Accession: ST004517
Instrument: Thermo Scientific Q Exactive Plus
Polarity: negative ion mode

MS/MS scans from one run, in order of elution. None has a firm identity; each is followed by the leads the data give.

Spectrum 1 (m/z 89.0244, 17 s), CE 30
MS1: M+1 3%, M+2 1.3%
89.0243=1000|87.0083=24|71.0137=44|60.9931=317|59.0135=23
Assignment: [M-H]- of C3H6O3; probably Dihydroxyacetone, O=C(CO)CO or a near isomer. (p = 0.72).
Chance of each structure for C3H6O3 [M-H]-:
- Dihydroxyacetone, O=C(CO)CO 0.26
- Lactic acid, CC(O)C(=O)O 0.15
- 3-hydroxypropionic acid, O=C(O)CCO 0.07
- not listed 0.52
Fragment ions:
- m/z 59.0135 C2H3O2- (loss of CH2O)
- m/z 60.9931 CHO3- (loss of C2H4)
- m/z 71.0137 C3H3O2- (loss of H2O)
- m/z 89.0243 precursor

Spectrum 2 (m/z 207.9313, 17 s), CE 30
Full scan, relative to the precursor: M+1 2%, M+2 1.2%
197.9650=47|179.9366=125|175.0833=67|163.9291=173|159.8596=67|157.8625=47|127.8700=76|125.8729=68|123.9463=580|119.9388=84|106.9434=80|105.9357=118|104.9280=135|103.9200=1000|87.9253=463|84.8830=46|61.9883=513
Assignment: Reads as inorganic or metal-containing ion. (p = 0.80)

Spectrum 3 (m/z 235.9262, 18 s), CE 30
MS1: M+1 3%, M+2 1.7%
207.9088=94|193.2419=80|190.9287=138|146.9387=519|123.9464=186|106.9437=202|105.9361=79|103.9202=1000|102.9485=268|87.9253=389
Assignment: Reads as inorganic or metal-containing ion. (p = 0.80)

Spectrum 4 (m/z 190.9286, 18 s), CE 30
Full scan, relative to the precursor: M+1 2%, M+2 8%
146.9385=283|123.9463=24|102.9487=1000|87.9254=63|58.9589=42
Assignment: Reads as inorganic or metal-containing ion. (p = 0.80)

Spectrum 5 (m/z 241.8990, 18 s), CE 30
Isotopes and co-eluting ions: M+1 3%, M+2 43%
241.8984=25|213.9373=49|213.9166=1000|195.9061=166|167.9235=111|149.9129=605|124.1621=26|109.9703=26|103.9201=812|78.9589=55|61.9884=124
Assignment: Reads as inorganic or metal-containing ion. (p = 0.80)

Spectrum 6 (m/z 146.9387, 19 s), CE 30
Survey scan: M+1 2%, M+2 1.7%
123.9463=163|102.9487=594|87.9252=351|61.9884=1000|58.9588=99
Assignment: Reads as inorganic or metal-containing ion. (p = 0.80)

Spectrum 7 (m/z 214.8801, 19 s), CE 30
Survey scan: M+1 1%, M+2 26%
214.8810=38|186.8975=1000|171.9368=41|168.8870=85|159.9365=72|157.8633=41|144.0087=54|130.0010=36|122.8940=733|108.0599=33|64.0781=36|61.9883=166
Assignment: Reads as inorganic or metal-containing ion. (p = 0.80)

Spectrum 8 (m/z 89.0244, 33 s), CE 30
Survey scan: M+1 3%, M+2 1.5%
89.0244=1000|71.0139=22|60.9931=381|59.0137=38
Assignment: [M-H]- of C3H6O3; probably Dihydroxyacetone, O=C(CO)CO or a near isomer. (p = 0.72).
Chance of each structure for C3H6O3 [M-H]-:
- Dihydroxyacetone, O=C(CO)CO 0.26
- Lactic acid, CC(O)C(=O)O 0.15
- 3-hydroxypropionic acid, O=C(O)CCO 0.07
- not listed 0.52
Fragment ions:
- m/z 59.0137 C2H3O2- (loss of CH2O)
- m/z 60.9931 CHO3- (loss of C2H4)
- m/z 71.0139 C3H3O2- (loss of H2O)
- m/z 89.0244 precursor

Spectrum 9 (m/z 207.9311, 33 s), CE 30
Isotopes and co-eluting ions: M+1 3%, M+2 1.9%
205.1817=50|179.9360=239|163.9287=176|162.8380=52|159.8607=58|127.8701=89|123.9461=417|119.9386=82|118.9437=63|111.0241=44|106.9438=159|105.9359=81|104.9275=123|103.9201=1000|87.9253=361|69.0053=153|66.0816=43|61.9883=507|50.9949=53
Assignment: Reads as inorganic or metal-containing ion. (p = 0.80)

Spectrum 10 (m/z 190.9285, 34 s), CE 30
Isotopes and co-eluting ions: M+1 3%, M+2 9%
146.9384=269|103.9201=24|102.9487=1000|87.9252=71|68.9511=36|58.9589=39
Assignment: Reads as inorganic or metal-containing ion. (p = 0.80)

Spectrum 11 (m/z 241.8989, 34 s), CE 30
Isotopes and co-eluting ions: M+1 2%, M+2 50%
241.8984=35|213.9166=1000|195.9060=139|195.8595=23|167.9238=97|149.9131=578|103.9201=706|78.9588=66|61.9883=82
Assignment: Reads as inorganic or metal-containing ion. (p = 0.80)

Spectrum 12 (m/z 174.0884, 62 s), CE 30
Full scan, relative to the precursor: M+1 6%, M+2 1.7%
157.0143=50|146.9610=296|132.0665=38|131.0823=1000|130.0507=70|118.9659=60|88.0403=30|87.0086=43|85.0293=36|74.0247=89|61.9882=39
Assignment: [M-H]- of C6H13N3O3; best candidate, uncertain: Citrulline, NC(=O)NCCCC(N)C(=O)O. Class: Carboxylic acids and derivatives. (p = 0.51).
Chance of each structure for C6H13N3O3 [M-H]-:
- Citrulline, NC(=O)NCCCC(N)C(=O)O 0.51
- not listed 0.49
Fragment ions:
- m/z 74.0247 C2H4NO2-
- m/z 87.0086 C3H3O3- (loss of C3H9N3)
- m/z 130.0507 C5H8NO3- (loss of CH4N2)
- m/z 131.0823 C5H11N2O2- (loss of HNCO)

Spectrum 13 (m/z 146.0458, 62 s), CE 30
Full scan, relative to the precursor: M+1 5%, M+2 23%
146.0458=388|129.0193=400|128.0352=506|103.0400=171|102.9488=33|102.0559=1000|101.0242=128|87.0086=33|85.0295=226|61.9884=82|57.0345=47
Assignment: [M-H]- of C5H9NO4; probably glutamic acid, NC(CCC(=O)O)C(=O)O or a near isomer. (p = 0.75).
Chance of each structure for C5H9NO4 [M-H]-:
- glutamic acid, NC(CCC(=O)O)C(=O)O 0.43
- not listed 0.57
Fragment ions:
- m/z 57.0345 C3H5O- (loss of C2H3NO3)
- m/z 85.0295 C4H5O2- (loss of CH3NO2)
- m/z 101.0242 C4H5O3- (loss of CH3NO)
- m/z 102.0559 C4H8NO2- (loss of CO2)
- m/z 103.0400 C4H7O3- (loss of HNCO)
- m/z 128.0352 C5H6NO3- (loss of H2O)
- m/z 129.0193 C5H5O4- (loss of NH3)
- m/z 146.0458 precursor

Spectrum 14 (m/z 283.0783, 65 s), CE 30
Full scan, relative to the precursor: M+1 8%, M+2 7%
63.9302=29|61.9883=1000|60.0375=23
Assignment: Best ion formula, uncertain: C8H15N2O9-. A better scan would help confirm this. (p = 0.70)

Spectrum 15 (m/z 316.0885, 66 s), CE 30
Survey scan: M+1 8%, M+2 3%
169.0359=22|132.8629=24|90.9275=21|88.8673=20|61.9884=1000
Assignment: Tentative formulas, best first: C9H18NO11- 0.62.

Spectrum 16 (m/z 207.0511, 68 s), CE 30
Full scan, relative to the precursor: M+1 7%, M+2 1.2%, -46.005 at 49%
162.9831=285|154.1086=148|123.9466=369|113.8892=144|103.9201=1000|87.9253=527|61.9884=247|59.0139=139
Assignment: Reads as inorganic or metal-containing ion. (p = 0.80)

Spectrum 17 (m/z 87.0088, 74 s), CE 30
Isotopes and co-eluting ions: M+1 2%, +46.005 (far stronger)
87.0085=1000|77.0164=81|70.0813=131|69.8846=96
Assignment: Composition C3H3O3-; not identified further.

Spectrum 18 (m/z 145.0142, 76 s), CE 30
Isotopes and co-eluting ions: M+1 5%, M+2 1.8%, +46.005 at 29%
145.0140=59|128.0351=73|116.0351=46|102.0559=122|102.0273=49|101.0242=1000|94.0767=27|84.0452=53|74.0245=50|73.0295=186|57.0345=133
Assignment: [M-H]- of C5H6O5; best candidate, uncertain: Alpha-ketoglutaric acid, O=C(O)CCC(=O)C(=O)O. (p = 0.66).
Chance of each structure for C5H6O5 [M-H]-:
- Alpha-ketoglutaric acid, O=C(O)CCC(=O)C(=O)O 0.66
- oxetane-2,3-dicarboxylic acid, O=C(O)C1COC1C(=O)O 0.03
- not listed 0.31
Fragment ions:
- m/z 57.0345 C3H5O- (loss of C2O4)
- m/z 73.0295 C3H5O2- (loss of C2O3)
- m/z 101.0242 C4H5O3- (loss of CO2)
- m/z 145.0140 precursor

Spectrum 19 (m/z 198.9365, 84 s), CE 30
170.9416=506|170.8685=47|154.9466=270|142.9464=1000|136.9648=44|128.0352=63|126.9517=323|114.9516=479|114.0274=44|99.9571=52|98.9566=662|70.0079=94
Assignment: Reads as inorganic or metal-containing ion. (p = 0.80)
